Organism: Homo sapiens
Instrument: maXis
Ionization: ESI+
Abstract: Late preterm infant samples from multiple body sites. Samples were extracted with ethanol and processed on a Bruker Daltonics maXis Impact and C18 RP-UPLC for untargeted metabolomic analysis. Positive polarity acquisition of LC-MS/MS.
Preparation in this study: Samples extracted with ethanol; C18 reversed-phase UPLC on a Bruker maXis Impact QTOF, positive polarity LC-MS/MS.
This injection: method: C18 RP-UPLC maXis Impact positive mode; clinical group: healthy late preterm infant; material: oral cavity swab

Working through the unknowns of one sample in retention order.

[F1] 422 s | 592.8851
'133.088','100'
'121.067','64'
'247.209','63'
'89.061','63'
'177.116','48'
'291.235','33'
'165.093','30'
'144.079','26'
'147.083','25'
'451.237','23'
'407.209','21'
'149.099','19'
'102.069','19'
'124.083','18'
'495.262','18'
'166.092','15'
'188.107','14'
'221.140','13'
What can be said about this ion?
Small ions: 89.061 C4H9O2+. Possible markers: 89.061 (polyethylene glycol unit). No confident formula. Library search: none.

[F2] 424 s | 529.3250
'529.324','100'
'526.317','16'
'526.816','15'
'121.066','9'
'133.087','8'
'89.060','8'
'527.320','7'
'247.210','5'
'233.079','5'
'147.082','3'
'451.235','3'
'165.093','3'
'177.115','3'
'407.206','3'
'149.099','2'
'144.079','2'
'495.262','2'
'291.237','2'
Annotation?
Best ion formula, uncertain: C26H51NaO7P+. This ion alone may not settle the call.

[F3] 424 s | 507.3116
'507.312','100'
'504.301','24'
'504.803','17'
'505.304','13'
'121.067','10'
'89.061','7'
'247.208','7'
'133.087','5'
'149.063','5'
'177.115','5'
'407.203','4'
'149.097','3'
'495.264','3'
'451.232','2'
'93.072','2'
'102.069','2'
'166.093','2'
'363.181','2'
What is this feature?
Small ions: 93.072 C7H9+, 89.061 C4H9O2+. Possible markers: 89.061 (polyethylene glycol unit). No confident formula. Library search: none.

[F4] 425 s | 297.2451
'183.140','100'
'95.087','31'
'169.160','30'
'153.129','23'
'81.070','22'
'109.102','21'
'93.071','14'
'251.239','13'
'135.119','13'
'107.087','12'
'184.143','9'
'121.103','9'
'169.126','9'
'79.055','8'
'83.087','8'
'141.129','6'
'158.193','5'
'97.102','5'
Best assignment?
The ion is C18H33O3+. This scan alone may not settle the call. Confidence 0.95.
Peak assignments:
- 251.239 = C17H31O+ (CH2O2 lost)
- 183.140 = C11H19O2+ (C7H14O lost)
- 169.160 = C11H21O+ (C7H12O2 lost)
- 153.129 = C10H17O+ (C8H16O2 lost)
- 141.129 = C9H17O+ (C9H16O2 lost)
- 135.119 = C10H15+ (C8H18O3 lost)
- 121.103 = C9H13+ (C9H20O3 lost)
- 109.102 = C8H13+ (C10H20O3 lost)
- 107.087 = C8H11+ (C10H22O3 lost)
- 97.102 = C7H13+
- 95.087 = C7H11+
- 93.071 = C7H9+
- 83.087 = C6H11+
- 81.070 = C6H9+
- 79.055 = C6H7+

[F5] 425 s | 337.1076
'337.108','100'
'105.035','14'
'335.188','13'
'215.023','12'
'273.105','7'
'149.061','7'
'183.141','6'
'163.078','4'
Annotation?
Best ion formula, uncertain: C18H18NaO5+. This scan alone may not settle the call.

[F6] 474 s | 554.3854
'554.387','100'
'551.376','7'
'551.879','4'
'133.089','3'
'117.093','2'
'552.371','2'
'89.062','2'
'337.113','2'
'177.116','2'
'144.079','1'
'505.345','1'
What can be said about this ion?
Small ions: 117.093 C6H13O2+, 89.062 C4H9O2+. Possible markers: 89.062 (polyethylene glycol unit). No confident formula. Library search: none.

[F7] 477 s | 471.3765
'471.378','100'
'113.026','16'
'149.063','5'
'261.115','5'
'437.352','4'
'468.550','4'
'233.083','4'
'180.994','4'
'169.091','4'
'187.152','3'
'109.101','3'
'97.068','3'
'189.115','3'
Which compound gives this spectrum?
Best ion formula, uncertain: C29H52NaO3+. This ion alone may not settle the call.

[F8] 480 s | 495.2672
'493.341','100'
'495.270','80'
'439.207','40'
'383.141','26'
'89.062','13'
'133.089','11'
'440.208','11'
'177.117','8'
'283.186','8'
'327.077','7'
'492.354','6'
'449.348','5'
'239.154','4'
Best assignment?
The ion is C30H40O4P+.

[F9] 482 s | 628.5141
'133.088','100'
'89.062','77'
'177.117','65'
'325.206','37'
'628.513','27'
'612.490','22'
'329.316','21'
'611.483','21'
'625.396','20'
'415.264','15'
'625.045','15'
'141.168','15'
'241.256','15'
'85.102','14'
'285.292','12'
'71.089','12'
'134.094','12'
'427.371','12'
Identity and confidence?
Mass differences fit NH3 to 611.483. Small ions: 85.102 C6H13+. No confident formula. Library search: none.

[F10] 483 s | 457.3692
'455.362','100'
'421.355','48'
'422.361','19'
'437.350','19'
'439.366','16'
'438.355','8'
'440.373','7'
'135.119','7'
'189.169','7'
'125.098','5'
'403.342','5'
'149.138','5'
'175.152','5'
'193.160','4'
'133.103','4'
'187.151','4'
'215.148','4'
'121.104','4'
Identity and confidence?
Small ions: 135.119 C10H15+, 125.098 C8H13O+. Formula candidates: C27H53O3S+ (score 0.09, explains 90%). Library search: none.

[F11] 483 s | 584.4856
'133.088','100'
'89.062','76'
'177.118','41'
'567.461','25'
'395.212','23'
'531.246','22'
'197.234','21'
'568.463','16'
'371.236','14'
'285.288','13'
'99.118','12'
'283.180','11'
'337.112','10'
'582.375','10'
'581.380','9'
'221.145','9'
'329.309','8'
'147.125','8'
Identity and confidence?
Mass differences fit NH3 to 567.461. Small ions: 147.125 C5H15N4O+, 99.118 C7H15+. No confident formula. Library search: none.

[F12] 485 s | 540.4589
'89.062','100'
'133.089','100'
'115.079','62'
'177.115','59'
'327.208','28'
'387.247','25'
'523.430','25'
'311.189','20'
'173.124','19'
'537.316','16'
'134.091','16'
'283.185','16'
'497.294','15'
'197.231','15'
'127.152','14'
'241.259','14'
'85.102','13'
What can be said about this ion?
Best ion formula, uncertain: C32H62NO5+. This scan alone may not settle the call. Some main peaks are unassigned, so the spectrum may be mixed.

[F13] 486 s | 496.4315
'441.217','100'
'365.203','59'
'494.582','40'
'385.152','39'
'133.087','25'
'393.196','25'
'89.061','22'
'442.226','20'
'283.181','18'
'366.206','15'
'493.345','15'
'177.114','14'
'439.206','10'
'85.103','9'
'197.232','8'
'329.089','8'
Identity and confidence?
Small ions: 89.061 C4H9O2+, 85.103 C6H13+. Possible markers: 89.061 (polyethylene glycol unit). No confident formula. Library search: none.

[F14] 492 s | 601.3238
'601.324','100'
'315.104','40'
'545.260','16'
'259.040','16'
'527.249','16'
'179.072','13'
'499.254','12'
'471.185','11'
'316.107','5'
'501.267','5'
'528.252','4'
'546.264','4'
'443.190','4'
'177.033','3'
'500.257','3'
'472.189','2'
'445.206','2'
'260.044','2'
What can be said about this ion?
Mass differences fit C4H8 to 545.260. Formula candidates: C30H49O12+ (score 0.33, explains 94%). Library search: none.

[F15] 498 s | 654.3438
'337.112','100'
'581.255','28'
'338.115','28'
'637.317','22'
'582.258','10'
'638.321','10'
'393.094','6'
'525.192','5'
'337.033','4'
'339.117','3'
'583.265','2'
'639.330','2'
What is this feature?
Mass differences fit NH3 to 637.317. Formula candidates: C40H48NO7+ (score 0.20, explains 98%); C33H52NO12+ (score 0.12, explains 98%). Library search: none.

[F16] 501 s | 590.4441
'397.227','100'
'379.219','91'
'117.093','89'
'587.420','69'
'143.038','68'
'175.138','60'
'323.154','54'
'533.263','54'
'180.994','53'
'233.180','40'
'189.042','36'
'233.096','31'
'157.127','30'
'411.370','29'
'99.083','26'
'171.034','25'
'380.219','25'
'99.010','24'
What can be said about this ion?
Small ions: 99.083 C6H11O+, 99.010 C4H3O3+. No confident formula. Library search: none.

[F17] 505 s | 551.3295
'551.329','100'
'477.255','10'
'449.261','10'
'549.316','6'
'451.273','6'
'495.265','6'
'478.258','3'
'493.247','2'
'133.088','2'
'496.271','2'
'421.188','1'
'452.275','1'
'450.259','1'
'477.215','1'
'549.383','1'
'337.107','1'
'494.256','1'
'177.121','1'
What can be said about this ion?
Ion C33H44FN2O4+, likely [M+H]+ of C33H43FN2O4; structure open. This scan alone may not settle the call. Confidence 0.71.
Peak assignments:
- 551.329 = precursor
- 495.265 = C29H36FN2O4+ (C4H8 lost)
- 493.247 = C29H34FN2O4+ (C4H10 lost)
- 477.255 = C29H34FN2O3+ (C4H10O lost)
- 450.259 = C32H33FN+ (CH11NO4 lost)
Possible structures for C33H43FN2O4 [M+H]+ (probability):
- Cc1nc2c(cc(C3CCC(C)(C)CC3)n2C)c(-c2cc(F)c3c(c2C)CCCO3)c1C(OC(C)(C)C)C(=O)O: 27%
- something else: 73%

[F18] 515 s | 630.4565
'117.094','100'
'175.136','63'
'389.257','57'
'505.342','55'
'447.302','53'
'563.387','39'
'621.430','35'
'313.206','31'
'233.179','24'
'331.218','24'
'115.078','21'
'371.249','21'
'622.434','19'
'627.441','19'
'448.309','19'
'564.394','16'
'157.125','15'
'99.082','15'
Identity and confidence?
The ion is C32H65NNaO9+. This ion alone may not settle the call. Confidence 0.91.
Peak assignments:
- 505.342 = C26H49O9+ (C6H16NNa lost)
- 389.257 = C20H37O7+
- 99.082 = C6H11O+

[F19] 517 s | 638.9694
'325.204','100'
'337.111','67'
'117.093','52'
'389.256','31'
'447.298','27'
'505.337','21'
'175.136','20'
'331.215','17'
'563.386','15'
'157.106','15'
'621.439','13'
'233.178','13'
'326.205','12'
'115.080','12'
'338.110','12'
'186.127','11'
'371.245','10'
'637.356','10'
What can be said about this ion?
Small ions: 117.093 C6H13O2+. No confident formula. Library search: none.

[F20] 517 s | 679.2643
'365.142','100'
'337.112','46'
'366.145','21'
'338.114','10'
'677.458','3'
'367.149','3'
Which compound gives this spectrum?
Formula candidates: C33H43O15+ (score 0.22, explains 88%). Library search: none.

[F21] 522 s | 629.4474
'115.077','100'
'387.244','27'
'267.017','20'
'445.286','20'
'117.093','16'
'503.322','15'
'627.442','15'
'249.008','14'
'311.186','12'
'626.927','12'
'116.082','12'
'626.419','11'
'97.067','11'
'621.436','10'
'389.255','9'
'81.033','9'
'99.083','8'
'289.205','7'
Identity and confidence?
Best ion formula, uncertain: C36H62NaO7+. This scan alone may not settle the call.

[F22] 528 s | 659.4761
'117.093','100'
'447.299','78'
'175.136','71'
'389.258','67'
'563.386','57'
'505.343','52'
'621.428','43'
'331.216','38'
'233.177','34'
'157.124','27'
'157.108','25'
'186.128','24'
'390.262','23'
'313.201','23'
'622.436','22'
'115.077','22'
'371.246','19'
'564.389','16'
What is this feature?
Small ions: 117.093 C6H13O2+, 115.077 C6H11O2+. No confident formula. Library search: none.

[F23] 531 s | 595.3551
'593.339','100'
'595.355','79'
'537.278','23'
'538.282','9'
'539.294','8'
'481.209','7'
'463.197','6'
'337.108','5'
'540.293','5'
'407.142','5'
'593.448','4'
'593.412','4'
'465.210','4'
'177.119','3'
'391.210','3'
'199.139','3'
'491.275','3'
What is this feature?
No confident formula. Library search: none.

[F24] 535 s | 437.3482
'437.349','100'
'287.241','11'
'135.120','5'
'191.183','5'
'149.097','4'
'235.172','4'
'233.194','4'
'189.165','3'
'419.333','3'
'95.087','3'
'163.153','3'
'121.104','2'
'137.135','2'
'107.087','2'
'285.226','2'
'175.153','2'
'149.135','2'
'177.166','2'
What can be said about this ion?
Small ions: 149.135 C11H17+, 107.087 C8H11+, 95.087 C7H11+. No confident formula. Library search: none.

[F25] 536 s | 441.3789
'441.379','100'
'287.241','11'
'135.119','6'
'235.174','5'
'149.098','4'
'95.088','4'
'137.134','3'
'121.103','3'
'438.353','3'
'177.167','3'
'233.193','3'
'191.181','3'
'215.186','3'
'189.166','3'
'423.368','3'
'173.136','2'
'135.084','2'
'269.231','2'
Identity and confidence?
Best ion formula, uncertain: C30H49O2+. This scan alone may not settle the call.
